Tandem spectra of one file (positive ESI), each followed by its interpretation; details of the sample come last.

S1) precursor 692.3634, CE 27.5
103.055 33 C8H7+
109.029 8 C6H5O2+
109.101 9 C8H13+
119.086 13 C9H11+
127.039 12 C6H7O3+
131.049 100 C9H7O+
133.101 8 C10H13+
147.080 6 C10H11O+
163.075 51 C10H11O2+
184.073 13 C9H12O4+•
225.112 21 C12H17O4+
315.195 6
441.228 9 C26H33O6+
459.239 7 C26H35O7+
Which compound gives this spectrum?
Likely formula C36H50O12 ([M+NH4]+, ion C36H54NO12+). Confidence 0.78.

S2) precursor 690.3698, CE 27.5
79.055 17 C6H7+
81.034 32 C5H5O+
81.071 18 C6H9+
83.086 15 C6H11+
85.029 15 C4H5O2+
91.055 15 C7H7+
93.070 17 C7H9+
95.050 14 C6H7O+
193.122 21 C12H17O2+
211.133 36 C12H19O3+
283.154 51 C15H23O5+
285.170 35 C15H25O5+
475.270 15
493.280 100 C27H41O8+
Best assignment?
Tentatively the lipid MGDG 24:5;O4 (C33H52O14, [M+NH4]+). Confidence 0.52.

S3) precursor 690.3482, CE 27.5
81.034 21 C5H5O+
97.029 19 C5H5O2+
109.029 100 C6H5O2+
119.086 35 C9H11+
125.096 75 C8H13O+
127.039 67 C6H7O3+
133.101 28 C10H13+
161.096 20 C11H13O+
165.091 21 C10H13O2+
179.107 17 C11H15O2+
207.102 23 C12H15O3+
225.112 37 C12H17O4+
457.222 31 C26H33O7+
475.232 24 C26H35O8+
Which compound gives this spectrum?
Likely formula C36H48O12 ([M+NH4]+, ion C36H52NO12+). Confidence 0.85.

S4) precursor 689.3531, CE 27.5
95.086 40 C7H11+
97.029 36 C5H5O2+
105.070 53 C8H9+
107.086 50 C8H11+
109.029 67 C6H5O2+
109.102 35 C8H13+
111.044 60 C6H7O2+
119.086 67 C9H11+
127.039 100 C6H7O3+
133.065 45 C9H9O+
133.101 47 C10H13+
225.112 63 C12H17O4+
315.195 52 C20H27O3+
321.133 42 C17H21O6+
Best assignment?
Ion formula probably C37H53O12+. Confidence 0.63.

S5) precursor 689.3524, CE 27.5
95.086 37 C7H11+
97.029 34 C5H5O2+
105.070 48 C8H9+
107.086 47 C8H11+
109.029 50 C6H5O2+
109.102 40 C8H13+
111.044 64 C6H7O2+
119.086 72 C9H11+
127.039 100 C6H7O3+
133.065 46 C9H9O+
133.101 50 C10H13+
225.112 58 C12H17O4+
315.196 49 C20H27O3+
331.190 34
Identity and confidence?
Ion formula probably C37H53O12+. Confidence 0.63.

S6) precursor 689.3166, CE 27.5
93.070 36 C7H9+
105.070 53 C8H9+
107.086 55 C8H11+
109.029 46 C6H5O2+
109.102 42 C8H13+
119.086 67 C9H11+
127.039 100 C6H7O3+
133.101 48 C10H13+
153.018 63 C7H5O4+
199.112 38 C14H15O+
217.050 43 C12H9O4+
225.112 69 C12H17O4+
235.060 44 C12H11O5+
315.196 41 C20H27O3+
Identity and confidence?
Ion formula probably C36H49O13+. Confidence 0.78.

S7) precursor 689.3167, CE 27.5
93.070 50 C7H9+
105.070 64 C8H9+
107.086 59 C8H11+
109.029 61 C6H5O2+
109.102 62 C8H13+
119.086 73 C9H11+
127.039 100 C6H7O3+
133.101 53 C10H13+
153.018 56 C7H5O4+
161.096 35 C11H13O+
199.112 36 C14H15O+
217.050 71 C12H9O4+
225.112 75 C12H17O4+
235.060 48 C12H11O5+
Best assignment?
Ion formula probably C36H49O13+. Confidence 0.78.

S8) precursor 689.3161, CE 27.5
81.034 14 C5H5O+
95.086 14 C7H11+
109.029 44 C6H5O2+
119.086 12 C9H11+
127.039 100 C6H7O3+
139.039 21 C7H7O3+
189.055 16 C11H9O3+
217.050 50 C12H9O4+
235.060 22 C12H11O5+
349.201 50 C20H29O5+
391.211 79 C22H31O6+
457.222 26 C26H33O7+
475.233 19 C26H35O8+
565.242 12
What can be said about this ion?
Ion formula probably C36H49O13+. Confidence 0.57.

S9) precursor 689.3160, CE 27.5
81.034 18 C5H5O+
97.029 19 C5H5O2+
109.029 100 C6H5O2+
119.086 30 C9H11+
125.096 68 C8H13O+
127.039 66 C6H7O3+
133.101 26 C10H13+
161.096 18 C11H13O+
165.091 17 C10H13O2+
189.091 16 C12H13O2+
207.102 21 C12H15O3+
225.112 44 C12H17O4+
457.222 24 C26H33O7+
475.232 18 C26H35O8+
What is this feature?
Ion formula probably C36H49O13+. Confidence 0.78.

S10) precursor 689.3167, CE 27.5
81.034 35 C5H5O+
97.029 33 C5H5O2+
105.070 80 C8H9+
107.086 72 C8H11+
109.029 97 C6H5O2+
119.086 65 C9H11+
127.039 100 C6H7O3+
133.065 72 C9H9O+
133.101 47 C10H13+
147.081 34 C10H11O+
165.091 45 C10H13O2+
197.081 34 C10H13O4+
207.102 44 C12H15O3+
225.112 96 C12H17O4+
What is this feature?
Ion formula probably C36H49O13+. Confidence 0.78.

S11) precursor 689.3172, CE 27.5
81.034 21 C5H5O+
105.070 15 C8H9+
109.029 100 C6H5O2+
119.086 32 C9H11+
125.096 76 C8H13O+
127.039 65 C6H7O3+
133.101 31 C10H13+
147.081 15 C10H11O+
161.096 16 C11H13O+
165.091 19 C10H13O2+
197.081 24 C10H13O4+
207.102 23 C12H15O3+
225.112 42 C12H17O4+
457.222 17 C26H33O7+
What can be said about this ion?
Ion formula probably C36H49O13+. Confidence 0.78.

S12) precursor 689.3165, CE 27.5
97.029 22 C5H5O2+
109.029 38 C6H5O2+
119.086 33 C9H11+
125.096 34 C8H13O+
127.039 100 C6H7O3+
133.101 24 C10H13+
197.081 33 C10H13O4+
217.050 39 C12H9O4+
225.112 21 C12H17O4+
235.060 27 C12H11O5+
331.190 24 C20H27O4+
349.201 20 C20H29O5+
391.211 18 C22H31O6+
475.234 19 C26H35O8+
Which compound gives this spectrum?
Ion formula probably C36H49O13+. Confidence 0.78.

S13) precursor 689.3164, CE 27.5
81.034 23 C5H5O+
97.029 19 C5H5O2+
105.070 19 C8H9+
109.029 100 C6H5O2+
119.086 35 C9H11+
125.096 71 C8H13O+
127.039 79 C6H7O3+
133.101 32 C10H13+
147.081 19 C10H11O+
161.096 21 C11H13O+
165.091 20 C10H13O2+
197.081 21 C10H13O4+
207.102 22 C12H15O3+
225.112 45 C12H17O4+
Identity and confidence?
Ion formula probably C36H49O13+. Confidence 0.78.

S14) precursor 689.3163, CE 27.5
81.034 19 C5H5O+
109.029 100 C6H5O2+
119.086 38 C9H11+
125.096 81 C8H13O+
127.039 65 C6H7O3+
133.101 34 C10H13+
147.081 22 C10H11O+
161.096 26 C11H13O+
165.091 23 C10H13O2+
179.107 20 C11H15O2+
189.091 20 C12H13O2+
207.102 25 C12H15O3+
217.050 31 C12H9O4+
225.112 40 C12H17O4+
Which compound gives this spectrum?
Ion formula probably C36H49O13+. Confidence 0.78.

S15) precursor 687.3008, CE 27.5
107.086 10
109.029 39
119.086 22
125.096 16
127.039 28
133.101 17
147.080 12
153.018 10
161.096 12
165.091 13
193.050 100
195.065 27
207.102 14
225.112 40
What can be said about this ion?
Ranked ion formulas (unconfirmed): C36H47O13+, score 0.72. If right, neutral C36H46O13, [M+H]+. Assuming C36H47O13+: peaks explained: 225.112 C12H17O4+, 207.102 C12H15O3+, 195.065 C10H11O4+, 193.050 C10H9O4+, 165.091 C10H13O2+, 161.096 C11H13O+, 153.018 C7H5O4+, 147.080 C10H11O+, 133.101 C10H13+, 127.039 C6H7O3+, 125.096 C8H13O+, 119.086 C9H11+, 109.029 C6H5O2+, 107.086 C8H11+.

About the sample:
Study organism: Solidago canadensis
Instrument: Q Exactive
Title: Reference metabolome of Solidago canadensis, several tissues, redundant spectra removed
